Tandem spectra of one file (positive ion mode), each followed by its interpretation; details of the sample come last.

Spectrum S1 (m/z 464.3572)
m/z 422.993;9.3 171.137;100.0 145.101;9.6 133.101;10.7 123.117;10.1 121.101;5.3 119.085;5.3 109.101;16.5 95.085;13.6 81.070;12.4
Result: Candidate ion formulas, none certain: C24H50NO7+ (score 0.78, explains 95%). If right, neutral C24H46O7, [M+NH4]+. If C24H50NO7+: main product ions: 171.137 C10H19O2+, 123.117 C9H15+, 119.085 C9H11+, 109.101 C8H13+, 95.085 C7H11+, 81.070 C6H9+. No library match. Elutes at 11.1 min.

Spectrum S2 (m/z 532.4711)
m/z 280.262;10.2[C18H34NO+] 262.252;100.0[C18H32N+] 260.236;33.1[C18H30N+] 250.252;8.9[C17H32N+] 119.085;9.7[C9H11+] 109.101;10.8[C8H13+] 95.085;19.4[C7H11+] 94.065;9.0[C6H8N+] 93.070;9.6[C7H9+] 81.070;16.6[C6H9+]
Result: A weak lead: Cer 34:4;O2, C34H61NO3, [M+H]+. Elutes at 11.3 min.

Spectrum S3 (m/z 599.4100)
m/z 599.409;48.2[precursor] 247.169;19.8[C16H23O2+] 221.153;100.0[C14H21O2+] 203.142;27.3[C14H19O+] 165.091;66.9[C10H13O2+] 155.106;19.3[C9H15O2+] 147.080;21.8[C10H11O+] 121.101;15.2 119.085;15.7[C9H11+] 95.085;17.4[C7H11+]
Result: Best ion formula, uncertain: C40H55O4+. Elutes at 11.4 min.

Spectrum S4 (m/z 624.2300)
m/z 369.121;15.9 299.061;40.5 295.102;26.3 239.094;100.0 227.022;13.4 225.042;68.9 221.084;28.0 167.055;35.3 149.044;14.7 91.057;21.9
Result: Reads as siloxane background ion. Elutes at 12.5 min.

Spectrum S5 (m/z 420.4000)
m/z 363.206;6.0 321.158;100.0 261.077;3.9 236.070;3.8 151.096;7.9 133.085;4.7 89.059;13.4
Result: Low-mass fragments fit 151.096 C6H15O4+, 89.059 C4H9O2+. Formula: undetermined. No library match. Elutes at 12.6 min.

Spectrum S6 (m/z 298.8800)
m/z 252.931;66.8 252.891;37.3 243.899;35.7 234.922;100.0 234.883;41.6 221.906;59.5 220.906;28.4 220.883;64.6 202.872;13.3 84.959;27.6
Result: Reads as inorganic or metal-containing ion. Elutes at 13.1 min.
